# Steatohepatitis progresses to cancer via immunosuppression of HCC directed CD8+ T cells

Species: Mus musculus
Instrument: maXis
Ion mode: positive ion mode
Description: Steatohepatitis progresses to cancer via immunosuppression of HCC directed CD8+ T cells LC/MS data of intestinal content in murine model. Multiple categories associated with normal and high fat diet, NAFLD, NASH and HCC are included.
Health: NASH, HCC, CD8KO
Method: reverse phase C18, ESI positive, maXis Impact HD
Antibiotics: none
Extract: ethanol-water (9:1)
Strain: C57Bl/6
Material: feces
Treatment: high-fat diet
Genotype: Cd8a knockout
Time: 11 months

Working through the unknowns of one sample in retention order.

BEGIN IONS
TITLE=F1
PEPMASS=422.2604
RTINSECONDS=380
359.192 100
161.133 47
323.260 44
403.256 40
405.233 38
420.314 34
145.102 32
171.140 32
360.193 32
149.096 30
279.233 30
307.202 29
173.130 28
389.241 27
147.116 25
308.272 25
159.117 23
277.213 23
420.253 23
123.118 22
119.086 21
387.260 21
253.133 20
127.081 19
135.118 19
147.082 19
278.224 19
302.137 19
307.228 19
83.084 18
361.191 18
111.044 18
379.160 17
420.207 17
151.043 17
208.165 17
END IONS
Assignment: Mass differences fit NH3 to 405.233. Fragments with one fitting formula: 135.118 C10H15+, 123.118 C9H15+, 119.086 C9H11+. Formula: undetermined. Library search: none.

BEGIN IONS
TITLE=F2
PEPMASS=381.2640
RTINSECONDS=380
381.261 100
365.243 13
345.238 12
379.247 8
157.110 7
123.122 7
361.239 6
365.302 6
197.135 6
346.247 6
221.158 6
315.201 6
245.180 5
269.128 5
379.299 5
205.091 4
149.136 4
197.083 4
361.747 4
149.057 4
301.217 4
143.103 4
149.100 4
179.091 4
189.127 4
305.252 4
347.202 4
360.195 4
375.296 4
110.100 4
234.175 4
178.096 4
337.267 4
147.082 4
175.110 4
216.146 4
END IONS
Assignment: Ion formula probably C20H38NaO5+. This scan alone may not settle the call.

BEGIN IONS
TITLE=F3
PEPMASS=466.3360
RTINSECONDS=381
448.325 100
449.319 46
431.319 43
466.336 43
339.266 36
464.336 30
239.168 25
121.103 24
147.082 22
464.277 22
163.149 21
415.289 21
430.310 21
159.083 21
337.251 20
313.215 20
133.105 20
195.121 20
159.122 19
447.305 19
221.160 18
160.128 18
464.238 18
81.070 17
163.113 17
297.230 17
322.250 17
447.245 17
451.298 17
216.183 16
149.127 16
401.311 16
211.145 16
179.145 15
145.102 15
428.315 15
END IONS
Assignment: Mass differences fit H2O to 448.325. Fragments with one fitting formula: 145.102 C11H13+, 121.103 C9H13+, 81.070 C6H9+. Formula: undetermined. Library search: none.

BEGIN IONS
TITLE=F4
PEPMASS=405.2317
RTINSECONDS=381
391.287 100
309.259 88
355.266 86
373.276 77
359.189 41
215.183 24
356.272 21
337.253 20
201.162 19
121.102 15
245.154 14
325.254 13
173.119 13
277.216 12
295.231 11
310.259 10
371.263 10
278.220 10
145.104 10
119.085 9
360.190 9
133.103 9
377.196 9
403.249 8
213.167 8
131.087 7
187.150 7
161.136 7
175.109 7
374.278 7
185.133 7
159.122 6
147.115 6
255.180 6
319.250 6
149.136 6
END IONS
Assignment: Mass differences fit C2H6O to 359.189. Fragments with one fitting formula: 133.103 C10H13+, 131.087 C10H11+. Formula: undetermined. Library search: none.

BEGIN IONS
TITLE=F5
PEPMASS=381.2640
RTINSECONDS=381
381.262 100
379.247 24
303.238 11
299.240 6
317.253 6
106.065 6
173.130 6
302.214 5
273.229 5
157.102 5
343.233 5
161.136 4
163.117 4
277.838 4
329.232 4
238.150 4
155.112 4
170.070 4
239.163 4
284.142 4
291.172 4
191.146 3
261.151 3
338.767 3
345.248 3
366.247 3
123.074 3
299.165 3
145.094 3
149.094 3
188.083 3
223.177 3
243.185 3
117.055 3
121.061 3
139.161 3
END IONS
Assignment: Ion formula probably C20H38NaO5+. This scan alone may not settle the call.

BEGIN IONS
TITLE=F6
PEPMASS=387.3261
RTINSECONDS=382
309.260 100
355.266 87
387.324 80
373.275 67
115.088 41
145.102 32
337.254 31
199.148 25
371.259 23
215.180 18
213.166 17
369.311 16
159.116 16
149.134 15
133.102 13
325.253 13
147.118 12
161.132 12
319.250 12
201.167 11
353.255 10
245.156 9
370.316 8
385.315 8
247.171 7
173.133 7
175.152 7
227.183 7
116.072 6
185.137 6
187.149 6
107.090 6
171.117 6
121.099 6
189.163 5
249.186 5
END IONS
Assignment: Ion formula probably C21H43N2O4+. Much of the strong signal is not assigned to this ion.

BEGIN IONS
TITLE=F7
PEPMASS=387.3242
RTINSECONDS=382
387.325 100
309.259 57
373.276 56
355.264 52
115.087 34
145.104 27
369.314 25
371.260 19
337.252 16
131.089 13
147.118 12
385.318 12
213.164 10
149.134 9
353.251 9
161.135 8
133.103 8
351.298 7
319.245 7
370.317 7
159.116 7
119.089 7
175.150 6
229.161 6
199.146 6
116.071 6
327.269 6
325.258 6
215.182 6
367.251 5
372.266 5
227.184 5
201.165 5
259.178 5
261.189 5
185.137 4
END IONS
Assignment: Ion formula probably C21H43N2O4+. Much of the strong signal is not assigned to this ion.

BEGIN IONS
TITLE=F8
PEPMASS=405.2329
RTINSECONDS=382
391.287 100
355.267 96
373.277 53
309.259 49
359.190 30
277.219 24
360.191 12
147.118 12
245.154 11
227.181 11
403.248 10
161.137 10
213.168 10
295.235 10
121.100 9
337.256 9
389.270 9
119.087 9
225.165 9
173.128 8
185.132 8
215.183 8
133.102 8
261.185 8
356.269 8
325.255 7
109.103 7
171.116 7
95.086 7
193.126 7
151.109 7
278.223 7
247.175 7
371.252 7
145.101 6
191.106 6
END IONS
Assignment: Mass differences fit C2H6O to 359.190. Fragments with one fitting formula: 147.118 C11H15+, 133.102 C10H13+, 119.087 C9H11+, 109.103 C8H13+, 95.086 C7H11+. Formula: undetermined. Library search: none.
